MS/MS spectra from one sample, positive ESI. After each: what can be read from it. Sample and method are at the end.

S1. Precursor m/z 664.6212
50-100% | 383.3524 [C24H47O3+]
10-50% | 347.3266 365.3408 [C24H45O2+] 282.2860 329.3316
0-10% | 611.4759 329.3080 97.1035 382.1938 249.2140 135.1187 111.1160 [C8H15+] 207.1772 193.1578 [C13H21O+] 189.1600 83.0845 [C6H11+] 365.1941 175.1478 [C13H19+] 383.3129 239.2069 221.1901 [C15H25O+] 203.1795 [C15H23+] 267.2355 161.1374 151.1505 149.1283 384.3603 211.1646
Assignment: Tentative composition C42H82NO4+. A better scan would help confirm this. Eluted at 535 s.

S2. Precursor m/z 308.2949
50-100% | 81.0709 [C6H9+] 95.0858 [C7H11+] 291.2653 67.0558 69.0716 55.0567 109.1013 [C8H13+] 83.0860 [C6H11+]
10-50% | 93.0708 [C7H9+] 97.1020 [C7H13+] 308.2932 [C20H38NO+ precursor] 91.0552 [C7H7+] 273.2541 121.1006 [C9H13+] 133.1017 [C10H13+] 135.1165 [C10H15+] 123.1164 [C9H15+] 107.0857 [C8H11+] 79.0553 [C6H7+] 105.0707 [C8H9+] 161.1311 100.0750 [C5H10NO+] 119.0855 [C9H11+] 111.0795 [C7H11O+] 97.0650 [C6H9O+] 149.1338 [C11H17+] 114.0914 [C6H12NO+] 147.1162 [C11H15+]
Assignment: C20H38NO+; most likely C20H37NO as [M+H]+. No structure assigned. Eluted at 540 s.

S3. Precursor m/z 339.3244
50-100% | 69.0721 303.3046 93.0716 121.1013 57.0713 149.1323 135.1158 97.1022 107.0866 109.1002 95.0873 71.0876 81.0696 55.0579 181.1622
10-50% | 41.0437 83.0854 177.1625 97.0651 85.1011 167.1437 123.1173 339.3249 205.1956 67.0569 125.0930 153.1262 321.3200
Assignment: Ion formula C22H43O2+; adduct and structure open. A better scan would help confirm this. Eluted at 542 s.

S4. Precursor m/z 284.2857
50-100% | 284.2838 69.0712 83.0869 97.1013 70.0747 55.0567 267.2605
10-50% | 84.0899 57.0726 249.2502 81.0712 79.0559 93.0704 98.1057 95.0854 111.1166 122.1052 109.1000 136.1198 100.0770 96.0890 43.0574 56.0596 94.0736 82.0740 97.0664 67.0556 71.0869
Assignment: Losses from the precursor: NH3 to 267.2605, H2O + NH3 to 249.2502. Small ions: 83.0869 C6H11+, 81.0712 C6H9+, 71.0869 C5H11+, 69.0712 C5H9+, 67.0556 C5H7+. Eluted at 530 s.

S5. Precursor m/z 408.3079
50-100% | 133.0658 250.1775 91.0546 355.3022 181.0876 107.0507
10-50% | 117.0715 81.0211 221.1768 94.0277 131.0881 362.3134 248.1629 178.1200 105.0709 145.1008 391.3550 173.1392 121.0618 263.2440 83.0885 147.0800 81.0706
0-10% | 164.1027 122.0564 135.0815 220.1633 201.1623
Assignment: Small ions: 173.1392 C7H17N4O+, 135.0815 C9H11O+, 107.0507 C7H7O+, 105.0709 C8H9+, 91.0546 C7H7+, 81.0706 C6H9+. Eluted at 540 s.

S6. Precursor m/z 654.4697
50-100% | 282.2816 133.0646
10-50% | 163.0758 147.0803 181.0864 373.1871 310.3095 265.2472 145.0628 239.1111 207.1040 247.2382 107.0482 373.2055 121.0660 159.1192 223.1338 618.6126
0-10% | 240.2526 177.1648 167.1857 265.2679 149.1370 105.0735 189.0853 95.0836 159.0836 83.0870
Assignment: Small ions: 121.0660 C8H9O+, 83.0870 C6H11+. Eluted at 530 s.

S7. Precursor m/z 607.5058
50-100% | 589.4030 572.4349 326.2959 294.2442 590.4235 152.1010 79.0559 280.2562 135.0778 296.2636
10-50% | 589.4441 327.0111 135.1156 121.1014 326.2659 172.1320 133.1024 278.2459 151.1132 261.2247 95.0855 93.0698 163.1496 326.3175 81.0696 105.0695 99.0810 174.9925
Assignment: Tentative composition C36H67N2O5+. Eluted at 539 s.

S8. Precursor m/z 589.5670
50-100% | 282.2801 [C18H36NO+] 291.2688 [C20H35O+] 308.2955 [C20H38NO+]
10-50% | 273.2580 [C20H33+] 265.2539 [C18H33O+] 247.2432 [C18H31+] 95.0867 [C7H11+]
0-10% | 109.1017 [C8H13+] 81.0711 [C6H9+] 135.1172 [C10H15+] 97.1025 [C7H13+] 83.0870 [C6H11+] 121.1017 [C9H13+] 123.1174 [C9H15+] 149.1326 [C11H17+] 69.0718 111.1174 [C8H15+] 163.1485 [C12H19+] 177.1641 [C13H21+] 191.1795 137.1335 114.0923 212.2018 226.2167 107.0863 175.1491 128.1080 151.1483
Assignment: Tentative composition C38H73N2O2+. Eluted at 538 s.

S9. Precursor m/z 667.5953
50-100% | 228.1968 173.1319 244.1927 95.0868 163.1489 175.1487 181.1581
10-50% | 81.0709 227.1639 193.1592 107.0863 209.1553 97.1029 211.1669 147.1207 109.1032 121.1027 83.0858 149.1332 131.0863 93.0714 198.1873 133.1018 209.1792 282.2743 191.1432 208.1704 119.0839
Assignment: Formula candidates: C40H79N2O5+ (score 0.14, explains 83%). Small ions: 163.1489 C12H19+, 149.1332 C11H17+, 133.1018 C10H13+, 131.0863 C10H11+, 121.1027 C9H13+, 107.0863 C8H11+, 95.0868 C7H11+, 93.0714 C7H9+, 83.0858 C6H11+, 81.0709 C6H9+. Eluted at 540 s.

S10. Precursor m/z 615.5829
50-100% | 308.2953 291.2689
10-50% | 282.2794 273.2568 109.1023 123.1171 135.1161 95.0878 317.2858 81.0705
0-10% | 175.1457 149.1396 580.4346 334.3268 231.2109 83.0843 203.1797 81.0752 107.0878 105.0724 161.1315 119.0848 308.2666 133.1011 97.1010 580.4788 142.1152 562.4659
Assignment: Possibly a dimer of the ion at 308.2953. Formula candidates: C40H75N2O2+ (score 0.74, explains 71%). Assuming C40H75N2O2+: fragment formulas: 317.2858 C22H37O+, 308.2953 C20H38NO+, 291.2689 C20H35O+, 282.2794 C18H36NO+, 273.2568 C20H33+, 231.2109 C17H27+, 203.1797 C15H23+, 175.1457 C8H19N2O2+, 135.1161 C10H15+, 133.1011 C10H13+, 123.1171 C9H15+, 119.0848 C9H11+, 109.1023 C8H13+, 97.1010 C7H13+, 81.0705 C6H9+. Eluted at 541 s.

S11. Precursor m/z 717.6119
50-100% | 681.5918 [C44H77N2O3+ (loss of 2 H2O)] 663.5789 [C44H75N2O2+ (loss of 3 H2O)]
10-50% | 384.3266 [C26H42NO+] 717.6113 [C44H81N2O5+ precursor] 401.3525 [C26H45N2O+] 699.6054 [C44H79N2O4+ (loss of H2O)] 417.3471 [C26H45N2O2+] 399.3420
0-10% | 372.3281 [C25H42NO+] 400.3232 [C26H42NO2+] 105.0706 [C8H9+] 382.3165 365.2763 355.2973 367.3001 131.0862 574.5380 302.2548
Assignment: C44H81N2O5+; most likely C44H80N2O5 as [M+H]+. No structure assigned. Eluted at 531 s.

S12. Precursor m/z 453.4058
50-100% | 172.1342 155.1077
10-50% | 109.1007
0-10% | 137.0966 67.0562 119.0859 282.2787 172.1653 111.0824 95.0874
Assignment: Formula candidates: C27H53N2O3+ (score 0.90, explains 72%). If right, neutral C27H52N2O3, [M+H]+. Assuming C27H53N2O3+: fragments: 172.1342 C9H18NO2+, 155.1077 C9H15O2+, 137.0966 C9H13O+, 119.0859 C9H11+, 109.1007 C8H13+. Eluted at 532 s.

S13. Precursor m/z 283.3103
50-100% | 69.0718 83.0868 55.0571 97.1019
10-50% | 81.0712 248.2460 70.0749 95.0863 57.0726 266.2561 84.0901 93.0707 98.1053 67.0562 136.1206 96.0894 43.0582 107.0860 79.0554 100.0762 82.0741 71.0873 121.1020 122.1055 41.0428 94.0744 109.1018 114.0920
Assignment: Small ions: 97.1019 C7H13+, 83.0868 C6H11+, 81.0712 C6H9+, 79.0554 C6H7+. Eluted at 532 s.

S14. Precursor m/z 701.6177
50-100% | 665.5969 [C44H77N2O2+ (loss of 2 H2O)]
10-50% | 384.3251 [C26H42NO+] 401.3531 [C26H45N2O+] 701.6157 [C44H81N2O4+ precursor] 683.6100 [C44H79N2O3+ (loss of H2O)]
0-10% | 355.2949 [C20H39N2O3+] 367.3013 [C26H39O+] 349.2838 131.0847 666.5976 105.0695
Assignment: Tentatively CCCCCCC(O)CCCCCCCCCCC(=O)NCc1cccc(CNC(=O)CCCCCCCCCCC(O)CCCCCC)c1 or a related isomer (C44H80N2O4, [M+H]+). Eluted at 540 s.
Possible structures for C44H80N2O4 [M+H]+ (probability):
CCCCCCC(O)CCCCCCCCCCC(=O)NCc1cccc(CNC(=O)CCCCCCCCCCC(O)CCCCCC)c1, p=0.55
CCCCCCC(O)CCCCCCCCCCC(=O)NCc1ccc(CNC(=O)CCCCCCCCCCC(O)CCCCCC)cc1, p=0.05
none of these, p=0.40

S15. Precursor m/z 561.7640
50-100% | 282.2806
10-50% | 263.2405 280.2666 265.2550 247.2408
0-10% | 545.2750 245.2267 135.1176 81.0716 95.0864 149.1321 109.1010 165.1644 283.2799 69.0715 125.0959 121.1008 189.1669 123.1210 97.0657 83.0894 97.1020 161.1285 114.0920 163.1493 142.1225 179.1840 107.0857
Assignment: Small ions: 165.1644 C12H21+, 135.1176 C10H15+, 109.1010 C8H13+, 97.0657 C6H9O+, 95.0864 C7H11+. Eluted at 534 s.

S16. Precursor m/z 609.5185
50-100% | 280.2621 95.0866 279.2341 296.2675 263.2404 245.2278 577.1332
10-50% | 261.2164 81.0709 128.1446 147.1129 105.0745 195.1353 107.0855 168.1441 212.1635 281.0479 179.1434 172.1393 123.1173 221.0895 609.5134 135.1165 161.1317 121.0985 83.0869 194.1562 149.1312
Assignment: Small ions: 128.1446 C8H18N+, 123.1173 C9H15+, 107.0855 C8H11+, 95.0866 C7H11+, 83.0869 C6H11+, 81.0709 C6H9+. Eluted at 541 s.

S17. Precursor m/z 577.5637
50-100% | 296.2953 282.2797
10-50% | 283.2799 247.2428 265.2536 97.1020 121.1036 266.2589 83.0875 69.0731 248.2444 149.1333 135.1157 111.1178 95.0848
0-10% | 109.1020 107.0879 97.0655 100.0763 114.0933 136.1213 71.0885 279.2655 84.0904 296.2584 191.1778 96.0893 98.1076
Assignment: Small ions: 149.1333 C11H17+, 111.1178 C8H15+, 109.1020 C8H13+, 97.1020 C7H13+. Eluted at 538 s.

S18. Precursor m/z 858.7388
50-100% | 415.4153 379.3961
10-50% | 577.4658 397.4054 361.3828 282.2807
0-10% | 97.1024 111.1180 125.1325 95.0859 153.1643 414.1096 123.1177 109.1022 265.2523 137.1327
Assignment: Small ions: 111.1180 C8H15+, 97.1024 C7H13+. Eluted at 534 s.

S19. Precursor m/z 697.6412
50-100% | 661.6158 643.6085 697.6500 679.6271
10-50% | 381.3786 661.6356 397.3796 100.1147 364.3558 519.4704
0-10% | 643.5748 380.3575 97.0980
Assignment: Tentative composition C42H85N2O5+. A better scan would help confirm this. Eluted at 532 s.

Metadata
Source given for the study: unidentified soil organisms
Acquired on: TripleTOF 5600
Study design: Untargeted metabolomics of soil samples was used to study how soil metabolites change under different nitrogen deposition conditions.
Method: positive mode, TripleTOF 5600
Material: soil
Project: Nitrogen deposition soil samples
